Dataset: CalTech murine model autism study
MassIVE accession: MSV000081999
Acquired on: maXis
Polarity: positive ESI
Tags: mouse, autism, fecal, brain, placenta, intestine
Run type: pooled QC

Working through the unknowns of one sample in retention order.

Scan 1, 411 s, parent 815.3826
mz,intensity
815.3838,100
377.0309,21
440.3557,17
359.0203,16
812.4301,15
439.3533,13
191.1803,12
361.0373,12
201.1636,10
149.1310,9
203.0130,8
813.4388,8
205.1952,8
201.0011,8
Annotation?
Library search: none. Formula: undetermined. By mass alone: 149.1310 C11H17+.

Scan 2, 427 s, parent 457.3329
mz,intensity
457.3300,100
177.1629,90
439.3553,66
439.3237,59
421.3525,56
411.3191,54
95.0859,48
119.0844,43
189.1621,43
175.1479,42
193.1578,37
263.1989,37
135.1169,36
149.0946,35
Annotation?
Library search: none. Formula: undetermined. By mass alone: 135.1169 C10H15+, 119.0844 C9H11+, 95.0859 C7H11+.

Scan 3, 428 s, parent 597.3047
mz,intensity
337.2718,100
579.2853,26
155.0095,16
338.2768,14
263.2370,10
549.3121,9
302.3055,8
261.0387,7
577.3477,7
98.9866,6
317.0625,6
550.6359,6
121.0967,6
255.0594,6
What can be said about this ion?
Tentatively the lipid LPI 18:2 (C27H49O12P, [M+H]+). This scan alone may not settle the call.
Assigned peaks: 337.2718 C21H37O3+ | 263.2370 C18H31O+ | 261.0387 C13H9O6+ | 155.0095 C3H8O5P+

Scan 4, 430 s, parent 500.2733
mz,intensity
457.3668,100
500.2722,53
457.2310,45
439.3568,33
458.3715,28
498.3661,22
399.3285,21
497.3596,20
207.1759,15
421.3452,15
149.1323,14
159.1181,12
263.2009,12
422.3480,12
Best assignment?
Best ion formula, uncertain: C23H44NNaO7P+. Much of the strong signal is not assigned to this ion.

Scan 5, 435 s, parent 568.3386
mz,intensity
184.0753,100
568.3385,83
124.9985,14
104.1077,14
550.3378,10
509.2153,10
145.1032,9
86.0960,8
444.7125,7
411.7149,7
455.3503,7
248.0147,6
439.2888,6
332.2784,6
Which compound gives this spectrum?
Tentatively the lipid LPC 22:6 (C30H50NO7P, [M+H]+).
Assigned peaks: 568.3385 C30H51NO7P+ (precursor) | 332.2784 C18H38NO4+ | 184.0753 C12H10NO+ | 124.9985 C2H6O4P+ | 86.0960 C5H12N+

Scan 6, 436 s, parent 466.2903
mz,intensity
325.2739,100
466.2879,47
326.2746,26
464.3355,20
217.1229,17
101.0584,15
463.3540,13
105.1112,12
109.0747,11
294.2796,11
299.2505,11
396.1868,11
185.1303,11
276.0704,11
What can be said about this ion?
Best ion formula, uncertain: C22H45NO7P+.

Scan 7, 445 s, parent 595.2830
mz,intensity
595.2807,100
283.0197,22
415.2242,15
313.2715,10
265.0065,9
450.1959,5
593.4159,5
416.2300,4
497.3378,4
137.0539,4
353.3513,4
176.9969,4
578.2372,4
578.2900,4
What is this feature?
Ion formula C25H49NaO12P+; adduct and structure open. This ion alone may not settle the call.

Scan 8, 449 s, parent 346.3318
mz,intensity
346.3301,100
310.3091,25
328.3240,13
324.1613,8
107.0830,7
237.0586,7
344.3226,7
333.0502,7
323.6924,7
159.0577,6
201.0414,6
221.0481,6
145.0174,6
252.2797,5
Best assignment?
Ion formula C20H44NO3+; adduct and structure open. This scan alone may not settle the call.

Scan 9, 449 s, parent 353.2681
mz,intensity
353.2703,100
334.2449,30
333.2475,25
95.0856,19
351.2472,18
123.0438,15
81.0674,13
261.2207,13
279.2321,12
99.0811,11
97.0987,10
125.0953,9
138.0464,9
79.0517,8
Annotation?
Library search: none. Formula: undetermined. By mass alone: 123.0438 C7H7O2+, 95.0856 C7H11+.

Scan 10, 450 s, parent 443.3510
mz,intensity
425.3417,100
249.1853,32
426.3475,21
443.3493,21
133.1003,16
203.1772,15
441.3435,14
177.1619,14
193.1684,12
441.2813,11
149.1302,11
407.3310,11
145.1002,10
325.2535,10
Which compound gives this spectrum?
Ion formula C29H47O3+; adduct and structure open.

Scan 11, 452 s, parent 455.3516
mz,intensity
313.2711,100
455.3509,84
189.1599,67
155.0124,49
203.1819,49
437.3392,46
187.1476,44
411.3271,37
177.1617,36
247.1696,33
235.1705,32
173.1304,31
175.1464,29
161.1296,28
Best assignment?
Ion formula C30H47O3+; adduct and structure open.

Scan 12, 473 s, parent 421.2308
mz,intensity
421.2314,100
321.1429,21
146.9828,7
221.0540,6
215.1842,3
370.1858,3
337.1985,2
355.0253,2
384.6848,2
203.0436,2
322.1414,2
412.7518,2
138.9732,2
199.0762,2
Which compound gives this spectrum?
[M+Na]+ of C18H39O7P; best candidate, uncertain: Tri(butoxyethyl)phosphate, CCCCOCCOP(=O)(OCCOCCCC)OCCOCCCC. Likely class: Organic phosphoric acids and derivatives.
Assigned peaks: 421.2314 C18H39NaO7P+ (precursor) | 321.1429 C12H27NaO6P+ | 221.0540 C6H15NaO5P+ | 203.0436 C6H13NaO4P+ | 146.9828 C4H4O4P+
Ranked candidates for C18H39O7P [M+Na]+: 67% Tri(butoxyethyl)phosphate, CCCCOCCOP(=O)(OCCOCCCC)OCCOCCCC | 33% not listed

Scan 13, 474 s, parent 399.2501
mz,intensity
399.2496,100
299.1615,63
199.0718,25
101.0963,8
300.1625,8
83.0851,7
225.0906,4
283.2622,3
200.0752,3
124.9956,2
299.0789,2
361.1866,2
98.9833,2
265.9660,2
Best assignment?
[M+H]+ of C18H39O7P, probably Tri(butoxyethyl)phosphate, CCCCOCCOP(=O)(OCCOCCCC)OCCOCCCC. Likely class: Organic phosphoric acids and derivatives. This scan alone may not settle the call.
Assigned peaks: 399.2496 C18H40O7P+ (precursor) | 299.1615 C12H28O6P+ (piece *OP(=O)(OCCOCCCC)OCCOCCCC) | 199.0718 C6H16O5P+ | 101.0963 C6H13O+ (piece *CCOCCCC) | 83.0851 C6H11+
Ranked candidates for C18H39O7P [M+H]+: 85% Tri(butoxyethyl)phosphate, CCCCOCCOP(=O)(OCCOCCCC)OCCOCCCC | 3% tris[2-(2-methylpropoxy)ethyl] phosphate, CC(C)COCCOP(=O)(OCCOCC(C)C)OCCOCC(C)C | 12% not listed

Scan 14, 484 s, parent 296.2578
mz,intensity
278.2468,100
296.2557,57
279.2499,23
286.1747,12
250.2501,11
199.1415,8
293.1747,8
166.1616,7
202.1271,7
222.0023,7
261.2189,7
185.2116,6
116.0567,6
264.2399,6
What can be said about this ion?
C18H34NO2+; most likely C18H33NO2 as [M+H]+. No structure assigned.
Assigned peaks: 296.2557 C18H34NO2+ (precursor) | 278.2468 C18H32NO+ (loss of H2O) | 261.2189 C18H29O+ (loss of H2O + NH3)

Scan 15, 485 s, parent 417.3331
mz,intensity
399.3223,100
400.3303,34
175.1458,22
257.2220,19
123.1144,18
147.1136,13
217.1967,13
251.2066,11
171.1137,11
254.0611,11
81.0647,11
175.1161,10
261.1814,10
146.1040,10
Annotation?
Ion formula C27H45O3+; adduct and structure open. This scan alone may not settle the call.
Assigned peaks: 400.3303 C27H44O2+• | 399.3223 C27H43O2+ (loss of H2O)
Ranked candidates for C27H44O3 [M+H]+: 8% Secalciferol, C=C1CCC(O)CC1=CC=C1CCCC2(C)C1CCC2C(C)CCC(O)C(C)(C)O | 8% Tacalcitol, C=C1C(=CC=C2CCCC3(C)C2CCC3C(C)CCC(O)C(C)C)CC(O)CC1O | 7% 3-hydroxy-5-cholestenoic acid, CC(CCCC(C)C1CCC2C3CC=C4CC(O)CCC4(C)C3CCC12C)C(=O)O | 77% not listed

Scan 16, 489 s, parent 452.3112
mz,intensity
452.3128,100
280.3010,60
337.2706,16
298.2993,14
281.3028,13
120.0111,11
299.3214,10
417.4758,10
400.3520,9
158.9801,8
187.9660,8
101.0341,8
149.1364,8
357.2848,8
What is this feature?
Best ion formula, uncertain: C22H47NO6P+. This scan alone may not settle the call.

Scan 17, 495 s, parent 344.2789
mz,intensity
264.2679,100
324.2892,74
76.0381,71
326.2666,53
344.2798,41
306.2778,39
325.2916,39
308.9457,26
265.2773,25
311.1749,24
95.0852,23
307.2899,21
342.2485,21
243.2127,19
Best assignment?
Ion formula C19H38NO4+; adduct and structure open. Much of the strong signal is not assigned to this ion.

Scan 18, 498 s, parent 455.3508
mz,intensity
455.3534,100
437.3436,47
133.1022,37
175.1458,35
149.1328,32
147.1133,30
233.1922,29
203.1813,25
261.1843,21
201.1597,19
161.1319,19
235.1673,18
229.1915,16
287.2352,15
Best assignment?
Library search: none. Formula: undetermined. By mass alone: 161.1319 C12H17+.

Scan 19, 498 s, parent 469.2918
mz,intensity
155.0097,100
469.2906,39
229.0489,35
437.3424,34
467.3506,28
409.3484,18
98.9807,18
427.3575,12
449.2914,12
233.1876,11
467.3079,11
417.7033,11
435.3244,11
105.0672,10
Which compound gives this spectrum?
Ion formula C22H46O8P+; adduct and structure open. This scan alone may not settle the call.

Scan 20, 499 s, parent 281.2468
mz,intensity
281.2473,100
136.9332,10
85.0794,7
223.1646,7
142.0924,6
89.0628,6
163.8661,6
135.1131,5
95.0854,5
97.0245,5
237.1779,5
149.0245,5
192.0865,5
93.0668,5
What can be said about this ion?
Best ion formula, uncertain: C18H33O2+. This scan alone may not settle the call.

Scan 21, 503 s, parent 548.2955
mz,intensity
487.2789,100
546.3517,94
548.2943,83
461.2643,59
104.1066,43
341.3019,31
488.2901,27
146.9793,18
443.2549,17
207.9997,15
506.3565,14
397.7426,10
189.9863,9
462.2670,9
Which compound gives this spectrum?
Likely the lipid LPS 18:0 (C24H48NO9P, [M+Na]+).
Assigned peaks: 548.2943 C24H48NNaO9P+ (precursor) | 487.2789 C23H45NaO7P+ (loss of CH3NO2) | 461.2643 C23H42O7P+ (loss of CH6NNaO2) | 443.2549 C23H40O6P+ | 341.3019 C21H41O3+ | 189.9863 C3H6NNaO5P+ | 146.9793 C3HNO6+• | 104.1066 C5H14NO+

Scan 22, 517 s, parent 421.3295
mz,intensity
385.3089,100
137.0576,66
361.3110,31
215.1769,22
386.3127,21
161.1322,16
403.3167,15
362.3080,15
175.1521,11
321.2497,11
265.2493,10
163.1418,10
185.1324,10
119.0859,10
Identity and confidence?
Ion formula C26H45O4+; adduct and structure open.

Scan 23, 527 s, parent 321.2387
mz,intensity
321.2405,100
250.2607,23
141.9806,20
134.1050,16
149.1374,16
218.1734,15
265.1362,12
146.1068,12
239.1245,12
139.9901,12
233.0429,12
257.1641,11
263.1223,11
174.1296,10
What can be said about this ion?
Ion formula C18H34NaO3+; adduct and structure open. This ion alone may not settle the call. Much of the strong signal is not assigned to this ion.

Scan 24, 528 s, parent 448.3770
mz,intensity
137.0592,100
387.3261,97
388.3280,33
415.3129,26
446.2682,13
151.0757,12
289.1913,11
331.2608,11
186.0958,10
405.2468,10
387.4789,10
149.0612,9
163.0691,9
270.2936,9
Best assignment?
Ion formula C28H50NO3+; adduct and structure open.

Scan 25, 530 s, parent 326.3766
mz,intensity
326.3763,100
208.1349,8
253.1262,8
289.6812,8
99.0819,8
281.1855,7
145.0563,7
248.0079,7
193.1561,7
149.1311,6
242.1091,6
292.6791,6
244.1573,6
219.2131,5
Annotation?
Best ion formula, uncertain: C22H48N+.

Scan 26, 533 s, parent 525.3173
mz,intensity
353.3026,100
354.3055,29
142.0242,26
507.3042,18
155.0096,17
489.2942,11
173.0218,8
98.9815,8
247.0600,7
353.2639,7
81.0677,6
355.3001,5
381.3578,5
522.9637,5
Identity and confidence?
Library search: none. Formula: undetermined. Losses from the precursor: H2O to 507.3042, 2 H2O to 489.2942.

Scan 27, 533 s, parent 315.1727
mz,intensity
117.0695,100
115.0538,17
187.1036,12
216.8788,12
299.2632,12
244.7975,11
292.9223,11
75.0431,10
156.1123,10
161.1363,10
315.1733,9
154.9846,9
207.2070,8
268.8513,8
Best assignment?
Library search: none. Formula: undetermined. By mass alone: 156.1123 C7H14N3O+, 117.0695 C9H9+, 115.0538 C9H7+, 75.0431 C3H7O2+.

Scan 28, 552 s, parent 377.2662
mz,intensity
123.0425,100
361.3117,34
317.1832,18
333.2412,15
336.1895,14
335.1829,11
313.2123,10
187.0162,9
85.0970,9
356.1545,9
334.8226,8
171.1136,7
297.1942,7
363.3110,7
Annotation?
Tentatively the lipid MG 18:2 (C21H38O4, [M+Na]+). This ion alone may not settle the call.
Assigned peaks: 123.0425 C7H7O2+

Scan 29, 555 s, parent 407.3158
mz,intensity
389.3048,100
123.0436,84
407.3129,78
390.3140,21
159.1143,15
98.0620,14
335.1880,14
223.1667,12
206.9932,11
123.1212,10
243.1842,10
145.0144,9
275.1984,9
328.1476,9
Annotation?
Best ion formula, uncertain: C25H43O4+. This scan alone may not settle the call.
Assigned peaks: 407.3129 C25H43O4+ (precursor) | 389.3048 C25H41O3+ (loss of H2O) | 275.1984 C18H27O2+ | 123.0436 C7H7O2+
